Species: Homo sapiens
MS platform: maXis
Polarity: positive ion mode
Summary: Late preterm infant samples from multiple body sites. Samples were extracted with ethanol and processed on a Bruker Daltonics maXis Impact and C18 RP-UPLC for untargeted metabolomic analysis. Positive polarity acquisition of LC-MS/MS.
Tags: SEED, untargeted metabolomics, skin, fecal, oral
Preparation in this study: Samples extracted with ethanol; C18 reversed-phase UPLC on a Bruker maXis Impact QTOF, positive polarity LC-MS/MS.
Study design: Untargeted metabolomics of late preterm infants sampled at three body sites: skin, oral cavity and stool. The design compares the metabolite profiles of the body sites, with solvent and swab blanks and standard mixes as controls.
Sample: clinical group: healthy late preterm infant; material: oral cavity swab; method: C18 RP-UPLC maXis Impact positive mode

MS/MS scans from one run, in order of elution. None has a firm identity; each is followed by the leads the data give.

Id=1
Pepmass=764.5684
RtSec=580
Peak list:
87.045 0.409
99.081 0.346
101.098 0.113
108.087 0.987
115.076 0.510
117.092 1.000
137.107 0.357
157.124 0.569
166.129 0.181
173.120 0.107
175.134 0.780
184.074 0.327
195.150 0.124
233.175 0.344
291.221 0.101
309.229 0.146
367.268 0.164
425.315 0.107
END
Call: A weak lead: PC O-36:6, C44H78NO7P, [M+H]+. This scan alone may not settle the call.

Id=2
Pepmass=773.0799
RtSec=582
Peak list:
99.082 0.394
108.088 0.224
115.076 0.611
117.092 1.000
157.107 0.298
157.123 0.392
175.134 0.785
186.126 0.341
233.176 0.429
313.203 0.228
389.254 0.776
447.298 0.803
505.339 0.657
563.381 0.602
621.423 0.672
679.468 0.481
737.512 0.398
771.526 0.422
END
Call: No formula scored well. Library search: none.

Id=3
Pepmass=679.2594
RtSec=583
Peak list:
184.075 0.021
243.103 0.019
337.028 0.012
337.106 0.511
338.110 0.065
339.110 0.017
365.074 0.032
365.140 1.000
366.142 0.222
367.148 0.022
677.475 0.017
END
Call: Ranked ion formulas (unconfirmed): C33H43O15+, score 0.40. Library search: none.

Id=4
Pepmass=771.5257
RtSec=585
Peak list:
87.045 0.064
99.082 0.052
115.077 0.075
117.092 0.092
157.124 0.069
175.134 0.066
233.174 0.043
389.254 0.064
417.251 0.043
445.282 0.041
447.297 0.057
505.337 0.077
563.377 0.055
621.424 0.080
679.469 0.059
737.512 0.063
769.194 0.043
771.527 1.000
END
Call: By mass alone: 157.124 C9H17O2+, 87.045 C4H7O2+. No formula scored well. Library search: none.

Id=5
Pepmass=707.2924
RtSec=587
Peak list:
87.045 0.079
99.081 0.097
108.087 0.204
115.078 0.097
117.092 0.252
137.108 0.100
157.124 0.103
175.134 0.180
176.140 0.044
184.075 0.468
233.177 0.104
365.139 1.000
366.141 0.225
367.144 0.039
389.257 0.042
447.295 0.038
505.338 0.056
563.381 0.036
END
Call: By mass alone: 157.124 C9H17O2+, 87.045 C4H7O2+. No formula scored well. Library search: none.

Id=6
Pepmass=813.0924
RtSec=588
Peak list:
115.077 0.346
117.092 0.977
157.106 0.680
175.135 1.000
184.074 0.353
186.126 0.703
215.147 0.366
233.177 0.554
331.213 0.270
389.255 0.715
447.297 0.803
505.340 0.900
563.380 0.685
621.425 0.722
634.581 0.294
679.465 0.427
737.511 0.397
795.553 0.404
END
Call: By mass alone: 115.077 C6H11O2+. No formula scored well. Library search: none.

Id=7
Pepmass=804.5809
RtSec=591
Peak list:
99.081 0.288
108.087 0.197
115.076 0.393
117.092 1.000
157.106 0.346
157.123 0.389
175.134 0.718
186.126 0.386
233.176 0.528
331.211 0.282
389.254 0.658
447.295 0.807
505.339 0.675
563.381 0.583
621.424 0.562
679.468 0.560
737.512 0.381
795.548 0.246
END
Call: No formula scored well. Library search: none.

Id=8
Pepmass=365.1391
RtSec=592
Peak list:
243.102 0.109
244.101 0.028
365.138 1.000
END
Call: Ion formula probably C20H22NaO5+. This scan alone may not settle the call.

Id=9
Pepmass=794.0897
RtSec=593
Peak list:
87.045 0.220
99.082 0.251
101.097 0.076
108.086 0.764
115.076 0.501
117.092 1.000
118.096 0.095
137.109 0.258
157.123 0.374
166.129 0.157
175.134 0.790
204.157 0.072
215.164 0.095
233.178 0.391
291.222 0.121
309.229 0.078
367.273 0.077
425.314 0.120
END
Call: By mass alone: 137.109 C8H13N2+, 87.045 C4H7O2+. No formula scored well. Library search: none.

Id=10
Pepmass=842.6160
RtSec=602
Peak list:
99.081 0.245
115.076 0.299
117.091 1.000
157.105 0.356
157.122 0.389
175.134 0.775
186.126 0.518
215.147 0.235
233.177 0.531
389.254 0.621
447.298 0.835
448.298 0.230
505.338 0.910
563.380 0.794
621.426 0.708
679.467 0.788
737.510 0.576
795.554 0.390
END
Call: No formula scored well. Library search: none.

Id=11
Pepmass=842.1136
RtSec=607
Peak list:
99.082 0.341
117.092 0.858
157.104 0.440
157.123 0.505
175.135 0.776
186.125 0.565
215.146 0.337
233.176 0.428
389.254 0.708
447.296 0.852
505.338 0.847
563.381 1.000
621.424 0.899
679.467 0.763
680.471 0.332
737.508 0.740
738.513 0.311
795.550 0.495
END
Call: No formula scored well. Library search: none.

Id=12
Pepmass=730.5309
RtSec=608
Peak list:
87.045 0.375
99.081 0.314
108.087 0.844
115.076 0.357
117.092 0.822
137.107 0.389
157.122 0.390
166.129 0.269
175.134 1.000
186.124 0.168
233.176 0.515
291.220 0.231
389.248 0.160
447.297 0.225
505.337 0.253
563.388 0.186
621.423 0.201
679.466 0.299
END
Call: By mass alone: 87.045 C4H7O2+. No formula scored well. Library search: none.

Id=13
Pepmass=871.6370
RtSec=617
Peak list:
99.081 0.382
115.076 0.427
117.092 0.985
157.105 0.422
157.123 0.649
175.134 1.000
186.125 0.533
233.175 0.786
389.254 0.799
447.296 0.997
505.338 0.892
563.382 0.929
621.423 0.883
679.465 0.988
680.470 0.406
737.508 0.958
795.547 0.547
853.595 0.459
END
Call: No formula scored well. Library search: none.

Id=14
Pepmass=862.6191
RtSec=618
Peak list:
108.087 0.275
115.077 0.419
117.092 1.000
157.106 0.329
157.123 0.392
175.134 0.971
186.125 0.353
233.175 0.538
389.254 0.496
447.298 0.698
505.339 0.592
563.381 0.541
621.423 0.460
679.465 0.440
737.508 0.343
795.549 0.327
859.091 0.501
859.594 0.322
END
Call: No formula scored well. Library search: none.

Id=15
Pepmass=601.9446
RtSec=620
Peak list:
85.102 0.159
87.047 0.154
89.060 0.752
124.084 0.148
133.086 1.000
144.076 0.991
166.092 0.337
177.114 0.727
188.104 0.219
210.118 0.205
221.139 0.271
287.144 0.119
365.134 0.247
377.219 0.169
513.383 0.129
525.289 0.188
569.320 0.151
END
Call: By mass alone: 89.060 C4H9O2+, 85.102 C6H13+. No formula scored well. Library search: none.

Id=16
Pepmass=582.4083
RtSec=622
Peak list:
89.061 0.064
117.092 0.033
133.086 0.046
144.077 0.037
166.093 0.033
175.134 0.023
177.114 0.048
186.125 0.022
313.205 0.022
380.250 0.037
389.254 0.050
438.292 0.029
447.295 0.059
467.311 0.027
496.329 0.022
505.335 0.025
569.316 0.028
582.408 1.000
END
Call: By mass alone: 89.061 C4H9O2+. No formula scored well. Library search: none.

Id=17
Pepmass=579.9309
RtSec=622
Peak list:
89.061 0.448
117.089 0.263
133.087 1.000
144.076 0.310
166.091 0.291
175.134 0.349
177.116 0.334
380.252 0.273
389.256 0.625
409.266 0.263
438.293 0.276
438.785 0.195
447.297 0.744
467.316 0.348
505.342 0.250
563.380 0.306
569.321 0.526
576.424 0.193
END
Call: By mass alone: 89.061 C4H9O2+. No formula scored well. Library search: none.

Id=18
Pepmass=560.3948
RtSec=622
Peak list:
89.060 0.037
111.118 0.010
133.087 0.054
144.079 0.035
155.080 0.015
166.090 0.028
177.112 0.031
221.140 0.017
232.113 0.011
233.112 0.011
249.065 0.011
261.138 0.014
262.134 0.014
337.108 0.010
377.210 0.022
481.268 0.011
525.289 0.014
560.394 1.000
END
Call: By mass alone: 111.118 C8H15+, 89.060 C4H9O2+. No formula scored well. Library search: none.

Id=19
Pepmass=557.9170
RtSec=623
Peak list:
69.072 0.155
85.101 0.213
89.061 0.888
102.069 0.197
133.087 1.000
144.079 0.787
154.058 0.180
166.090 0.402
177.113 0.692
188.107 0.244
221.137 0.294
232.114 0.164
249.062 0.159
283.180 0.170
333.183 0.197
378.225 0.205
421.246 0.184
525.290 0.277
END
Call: By mass alone: 89.061 C4H9O2+, 85.101 C6H13+. No formula scored well. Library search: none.

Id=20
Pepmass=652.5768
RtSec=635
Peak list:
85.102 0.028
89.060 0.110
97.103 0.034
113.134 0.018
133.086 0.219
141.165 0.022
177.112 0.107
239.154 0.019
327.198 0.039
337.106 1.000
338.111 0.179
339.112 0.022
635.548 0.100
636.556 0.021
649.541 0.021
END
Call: Ion C36H78NO8+, likely [M+NH4]+ of C36H74O8; structure open.

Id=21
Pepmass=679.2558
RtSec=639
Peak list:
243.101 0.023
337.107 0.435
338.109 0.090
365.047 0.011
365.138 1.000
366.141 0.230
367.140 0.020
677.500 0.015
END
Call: Ranked ion formulas (unconfirmed): C33H43O15+, score 0.21. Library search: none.

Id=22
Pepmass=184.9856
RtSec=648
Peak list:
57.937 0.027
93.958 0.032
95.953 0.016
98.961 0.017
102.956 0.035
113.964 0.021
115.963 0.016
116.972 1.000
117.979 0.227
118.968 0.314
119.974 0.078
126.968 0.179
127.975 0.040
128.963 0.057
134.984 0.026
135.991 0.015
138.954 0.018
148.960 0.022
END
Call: Reads as inorganic or metal-containing ion.

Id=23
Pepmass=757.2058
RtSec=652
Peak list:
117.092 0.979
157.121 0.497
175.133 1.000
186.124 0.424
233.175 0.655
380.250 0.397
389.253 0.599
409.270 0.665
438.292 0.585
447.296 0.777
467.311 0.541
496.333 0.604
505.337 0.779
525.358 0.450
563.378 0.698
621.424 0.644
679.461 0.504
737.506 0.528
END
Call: No formula scored well. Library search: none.

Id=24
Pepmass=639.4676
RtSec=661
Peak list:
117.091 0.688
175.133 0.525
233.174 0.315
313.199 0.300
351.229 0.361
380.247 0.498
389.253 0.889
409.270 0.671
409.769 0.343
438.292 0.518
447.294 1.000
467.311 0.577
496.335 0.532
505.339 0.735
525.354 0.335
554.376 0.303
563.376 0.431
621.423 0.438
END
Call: No formula scored well. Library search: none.

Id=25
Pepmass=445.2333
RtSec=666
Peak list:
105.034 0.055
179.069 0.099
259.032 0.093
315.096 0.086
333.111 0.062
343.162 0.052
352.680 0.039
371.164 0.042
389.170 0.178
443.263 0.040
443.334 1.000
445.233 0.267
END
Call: Mass differences fit C4H8 to 389.170. Fragment formulas: 389.170 C16H31NaO7P+, 259.032 C8H13NaO6P+. Ion formula probably C20H39NaO7P+. Much of the strong signal is not assigned to this ion.
